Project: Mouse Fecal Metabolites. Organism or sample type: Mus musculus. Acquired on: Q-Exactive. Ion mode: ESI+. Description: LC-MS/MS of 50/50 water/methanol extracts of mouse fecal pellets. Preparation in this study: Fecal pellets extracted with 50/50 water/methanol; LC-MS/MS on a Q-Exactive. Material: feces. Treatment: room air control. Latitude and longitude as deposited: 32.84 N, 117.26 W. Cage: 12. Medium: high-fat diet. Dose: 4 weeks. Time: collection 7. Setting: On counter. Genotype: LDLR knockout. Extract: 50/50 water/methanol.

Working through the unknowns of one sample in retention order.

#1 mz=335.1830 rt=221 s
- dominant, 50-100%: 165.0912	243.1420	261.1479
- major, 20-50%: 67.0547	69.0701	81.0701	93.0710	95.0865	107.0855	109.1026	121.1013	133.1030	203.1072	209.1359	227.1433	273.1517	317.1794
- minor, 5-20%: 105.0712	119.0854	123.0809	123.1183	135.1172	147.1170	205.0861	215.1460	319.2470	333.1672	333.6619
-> Ion formula probably C17H28NaO5+. The call may need more than this one scan.

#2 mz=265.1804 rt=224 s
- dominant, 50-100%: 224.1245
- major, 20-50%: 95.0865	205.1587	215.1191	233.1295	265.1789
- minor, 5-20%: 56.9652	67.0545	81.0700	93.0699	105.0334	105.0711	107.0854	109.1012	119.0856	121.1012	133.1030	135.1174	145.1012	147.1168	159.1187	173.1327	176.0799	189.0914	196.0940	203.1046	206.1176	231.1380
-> Ion formula probably C16H25O3+. Much of the strong signal is not assigned to this ion.

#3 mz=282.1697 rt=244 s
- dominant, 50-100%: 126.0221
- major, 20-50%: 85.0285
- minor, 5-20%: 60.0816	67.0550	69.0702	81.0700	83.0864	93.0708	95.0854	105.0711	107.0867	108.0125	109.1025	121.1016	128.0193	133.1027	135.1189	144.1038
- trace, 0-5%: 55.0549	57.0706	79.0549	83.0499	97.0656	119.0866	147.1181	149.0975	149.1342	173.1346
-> By mass alone: 121.1016 C9H13+, 107.0867 C8H11+, 105.0711 C8H9+, 95.0854 C7H11+, 93.0708 C7H9+, 85.0285 C4H5O2+, 83.0864 C6H11+, 81.0700 C6H9+, 69.0702 C5H9+, 67.0550 C5H7+, 60.0816 C3H10N+. Possible markers: 85.0285 (the acylcarnitine marker). No formula scored well. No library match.

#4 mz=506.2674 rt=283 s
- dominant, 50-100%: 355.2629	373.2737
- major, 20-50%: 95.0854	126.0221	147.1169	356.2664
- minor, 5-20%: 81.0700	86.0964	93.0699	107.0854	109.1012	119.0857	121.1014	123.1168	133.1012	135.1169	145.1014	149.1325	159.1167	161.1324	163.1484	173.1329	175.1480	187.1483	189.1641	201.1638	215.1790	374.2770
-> By mass alone: 173.1329 C13H17+, 163.1484 C12H19+, 161.1324 C12H17+, 159.1167 C12H15+, 149.1325 C11H17+, 147.1169 C11H15+, 145.1014 C11H13+, 135.1169 C10H15+, 133.1012 C10H13+, 123.1168 C9H15+, 121.1014 C9H13+, 119.0857 C9H11+, 109.1012 C8H13+, 107.0854 C8H11+, 95.0854 C7H11+, 93.0699 C7H9+, 86.0964 C5H12N+, 81.0700 C6H9+. No formula scored well. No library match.
